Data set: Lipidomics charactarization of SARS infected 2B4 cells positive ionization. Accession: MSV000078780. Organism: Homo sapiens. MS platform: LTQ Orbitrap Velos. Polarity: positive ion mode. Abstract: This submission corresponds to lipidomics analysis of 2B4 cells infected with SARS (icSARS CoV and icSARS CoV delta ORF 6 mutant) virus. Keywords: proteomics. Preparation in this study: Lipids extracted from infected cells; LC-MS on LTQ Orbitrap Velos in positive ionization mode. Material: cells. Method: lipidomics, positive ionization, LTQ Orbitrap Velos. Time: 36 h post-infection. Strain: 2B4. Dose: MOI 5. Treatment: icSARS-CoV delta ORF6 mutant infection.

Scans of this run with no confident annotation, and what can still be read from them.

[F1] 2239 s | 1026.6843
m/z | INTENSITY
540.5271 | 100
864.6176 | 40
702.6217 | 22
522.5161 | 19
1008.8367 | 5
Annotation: Ion C52H100NO18+, likely [M+H]+ of C52H99NO18; structure open. Much of the strong signal is not assigned to this ion.

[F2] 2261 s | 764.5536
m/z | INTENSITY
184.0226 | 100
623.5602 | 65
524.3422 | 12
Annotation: Tentative composition C44H79NO7P+. A better scan would help confirm this.

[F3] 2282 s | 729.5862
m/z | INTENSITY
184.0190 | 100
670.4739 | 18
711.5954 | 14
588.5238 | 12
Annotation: Tentative composition C41H82N2O6P+. A better scan would help confirm this.

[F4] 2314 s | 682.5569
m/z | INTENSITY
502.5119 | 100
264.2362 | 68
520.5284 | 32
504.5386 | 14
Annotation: Reads as inorganic or metal-containing ion. Estimated probability 0.80.

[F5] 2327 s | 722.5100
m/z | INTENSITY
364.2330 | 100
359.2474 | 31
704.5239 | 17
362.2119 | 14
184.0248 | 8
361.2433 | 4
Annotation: Tentative composition C41H73NO7P+. A better scan would help confirm this.

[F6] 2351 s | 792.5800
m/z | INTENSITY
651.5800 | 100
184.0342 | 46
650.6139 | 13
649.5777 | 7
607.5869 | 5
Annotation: Tentative composition C46H83NO7P+. A better scan would help confirm this. Estimated probability 0.68.
Assigned peaks: 651.5800 = C41H80O3P+; 650.6139 = C45H80NO+; 184.0342 = C4H11NO5P+

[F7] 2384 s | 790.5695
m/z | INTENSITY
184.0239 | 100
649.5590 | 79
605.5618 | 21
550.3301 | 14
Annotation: Tentative composition C46H81NO7P+.

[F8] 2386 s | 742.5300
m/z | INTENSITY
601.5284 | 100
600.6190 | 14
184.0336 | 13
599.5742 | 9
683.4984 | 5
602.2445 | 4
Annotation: Tentative composition C39H78NNaO8P+. A better scan would help confirm this. Estimated probability 0.72.
Assigned peaks: 601.5284 = C36H74O4P+

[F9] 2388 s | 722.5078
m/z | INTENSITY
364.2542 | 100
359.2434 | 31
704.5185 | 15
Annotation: Tentative composition C41H73NO7P+. A better scan would help confirm this. Estimated probability 0.78.

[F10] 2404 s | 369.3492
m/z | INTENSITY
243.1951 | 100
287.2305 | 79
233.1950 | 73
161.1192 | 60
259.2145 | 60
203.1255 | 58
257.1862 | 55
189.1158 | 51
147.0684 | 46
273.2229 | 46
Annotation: Composition C27H45+; not identified further. A better scan would help confirm this. Much of the strong signal is not assigned to this ion.

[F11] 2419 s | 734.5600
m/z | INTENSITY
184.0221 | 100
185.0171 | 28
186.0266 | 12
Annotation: Ranked ion formulas (unconfirmed): C40H81NO8P+, score 0.08.

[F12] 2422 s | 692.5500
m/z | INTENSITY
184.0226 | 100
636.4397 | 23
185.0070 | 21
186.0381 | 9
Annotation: Tentative composition C38H79NO7P+. A better scan would help confirm this.

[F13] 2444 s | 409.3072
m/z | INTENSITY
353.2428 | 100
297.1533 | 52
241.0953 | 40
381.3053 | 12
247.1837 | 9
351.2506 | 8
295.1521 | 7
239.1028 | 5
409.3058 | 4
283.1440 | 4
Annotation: Tentative composition C28H41O2+. A better scan would help confirm this. Much of the strong signal is not assigned to this ion.

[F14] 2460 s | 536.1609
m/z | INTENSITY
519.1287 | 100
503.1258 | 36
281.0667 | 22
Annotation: Reads as siloxane background ion. A better scan would help confirm this. Estimated probability 0.93.

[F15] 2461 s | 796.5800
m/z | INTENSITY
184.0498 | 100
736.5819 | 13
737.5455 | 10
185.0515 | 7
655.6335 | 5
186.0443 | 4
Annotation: Tentative composition C45H83NO8P+. A better scan would help confirm this. Estimated probability 0.72.
Assigned peaks: 737.5455 = C43H78O7P+ (loss of C2H5NO)

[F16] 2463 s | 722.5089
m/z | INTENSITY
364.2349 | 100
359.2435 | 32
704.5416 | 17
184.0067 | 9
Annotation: Tentative composition C41H73NO7P+. A better scan would help confirm this. Estimated probability 0.55.

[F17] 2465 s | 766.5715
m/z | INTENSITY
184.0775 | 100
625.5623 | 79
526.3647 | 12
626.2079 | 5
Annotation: Tentative composition C44H81NO7P+. A better scan would help confirm this.

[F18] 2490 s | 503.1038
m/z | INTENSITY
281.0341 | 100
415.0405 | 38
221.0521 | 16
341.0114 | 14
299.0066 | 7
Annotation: Reads as siloxane background ion. A better scan would help confirm this. Estimated probability 0.93.

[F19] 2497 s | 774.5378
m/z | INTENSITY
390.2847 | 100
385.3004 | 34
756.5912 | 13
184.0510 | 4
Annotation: Tentative composition C45H77NO7P+. A better scan would help confirm this.

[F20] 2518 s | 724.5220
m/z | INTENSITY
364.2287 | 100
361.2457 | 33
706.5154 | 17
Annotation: Tentative composition C41H75NO7P+. A better scan would help confirm this.

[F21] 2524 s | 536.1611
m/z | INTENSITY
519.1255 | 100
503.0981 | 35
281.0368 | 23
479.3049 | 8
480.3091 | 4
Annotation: Reads as siloxane background ion. A better scan would help confirm this. Estimated probability 0.93.

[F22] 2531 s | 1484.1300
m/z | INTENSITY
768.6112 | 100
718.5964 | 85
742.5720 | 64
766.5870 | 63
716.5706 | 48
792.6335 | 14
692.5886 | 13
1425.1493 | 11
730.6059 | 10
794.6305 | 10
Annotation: Tentative composition C84H161N2O14P2+. Another ion of the same compound would help confirm this. Much of the strong signal is not assigned to this ion.

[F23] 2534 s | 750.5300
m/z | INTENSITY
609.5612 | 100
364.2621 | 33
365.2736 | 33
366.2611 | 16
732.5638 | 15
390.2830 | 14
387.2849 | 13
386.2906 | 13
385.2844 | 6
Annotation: Tentative composition C43H77NO7P+. A better scan would help confirm this. Estimated probability 0.62.
Assigned peaks: 609.5612 = C42H73O2+; 387.2849 = C25H39O3+; 366.2611 = C21H36NO4+

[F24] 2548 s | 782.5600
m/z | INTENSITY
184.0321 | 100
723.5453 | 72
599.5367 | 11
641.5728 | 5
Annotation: Tentative composition C44H81NO8P+. Estimated probability 0.56.
Assigned peaks: 599.5367 = C40H71O3+

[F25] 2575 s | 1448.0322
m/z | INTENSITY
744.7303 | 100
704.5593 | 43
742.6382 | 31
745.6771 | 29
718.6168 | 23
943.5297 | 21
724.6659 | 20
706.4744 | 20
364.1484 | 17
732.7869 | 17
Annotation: Tentative composition C82H149N2O14P2+. Another ion of the same compound would help confirm this. Much of the strong signal is not assigned to this ion.

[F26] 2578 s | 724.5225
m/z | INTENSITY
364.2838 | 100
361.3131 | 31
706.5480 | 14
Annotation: Tentative composition C41H75NO7P+. A better scan would help confirm this. Estimated probability 0.71.
Assigned peaks: 364.2838 = C22H38NO3+

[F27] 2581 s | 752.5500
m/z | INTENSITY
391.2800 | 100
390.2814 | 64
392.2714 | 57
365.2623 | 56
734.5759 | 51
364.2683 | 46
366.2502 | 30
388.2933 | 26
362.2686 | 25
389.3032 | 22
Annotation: Ranked ion formulas (unconfirmed): C43H79NO7P+, score 0.17.

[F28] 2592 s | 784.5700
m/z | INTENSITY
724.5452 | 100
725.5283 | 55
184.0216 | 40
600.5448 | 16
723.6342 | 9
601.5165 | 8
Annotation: Tentative composition C42H82NNaO8P+. The selected precursor is its M+2 isotope peak. Estimated probability 0.82.

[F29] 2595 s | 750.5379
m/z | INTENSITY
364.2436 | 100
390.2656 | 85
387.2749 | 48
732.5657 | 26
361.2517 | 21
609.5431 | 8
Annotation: Tentative composition C43H77NO7P+. Estimated probability 0.58.

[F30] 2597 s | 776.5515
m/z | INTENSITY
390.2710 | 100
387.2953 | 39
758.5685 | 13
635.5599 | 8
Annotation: Tentative composition C45H79NO7P+. Likely class: Glycerophospholipids. A better scan would help confirm this. Estimated probability 0.87.
Assigned peaks: 390.2710 = C20H41NO4P+

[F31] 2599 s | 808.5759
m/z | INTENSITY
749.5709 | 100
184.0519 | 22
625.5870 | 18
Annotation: Ion C44H84NNaO8P+, likely [M+Na]+ of C44H84NO8P; structure open. A better scan would help confirm this. Estimated probability 0.74.
Assigned peaks: 749.5709 = C43H83NaO6P+ (loss of CHNO2)

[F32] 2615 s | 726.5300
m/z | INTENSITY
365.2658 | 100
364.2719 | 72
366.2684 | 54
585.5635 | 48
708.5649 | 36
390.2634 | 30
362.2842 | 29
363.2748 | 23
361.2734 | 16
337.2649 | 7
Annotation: Tentative composition C41H75NO7P+. The selected precursor is its M+2 isotope peak. Estimated probability 0.56.

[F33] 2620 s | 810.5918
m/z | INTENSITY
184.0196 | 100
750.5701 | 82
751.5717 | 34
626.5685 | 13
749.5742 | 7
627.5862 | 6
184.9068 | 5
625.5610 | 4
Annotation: Tentative composition C46H85NO8P+.

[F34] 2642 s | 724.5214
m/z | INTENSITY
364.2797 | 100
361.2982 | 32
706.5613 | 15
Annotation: Tentative composition C41H75NO7P+. A better scan would help confirm this.
